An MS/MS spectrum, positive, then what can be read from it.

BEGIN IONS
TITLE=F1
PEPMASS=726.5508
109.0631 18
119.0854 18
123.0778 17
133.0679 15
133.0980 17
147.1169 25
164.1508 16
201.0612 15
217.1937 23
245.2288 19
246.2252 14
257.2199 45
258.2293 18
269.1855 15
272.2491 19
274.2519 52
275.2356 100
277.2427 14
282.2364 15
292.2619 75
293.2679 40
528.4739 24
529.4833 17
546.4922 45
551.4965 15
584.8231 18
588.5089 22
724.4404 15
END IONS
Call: C41H76NO9+; most likely C41H75NO9 as [M+H]+. No structure assigned. tR 8.0 min.

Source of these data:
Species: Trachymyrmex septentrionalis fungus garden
MS platform: maXis
Sample metadata: method: C18 UHPLC, maXis Q-TOF ESI; material: fungus garden; extract: DCM:MeOH 2:1
Title: 20180213 NSF FGA metadata MassIVE
Tags: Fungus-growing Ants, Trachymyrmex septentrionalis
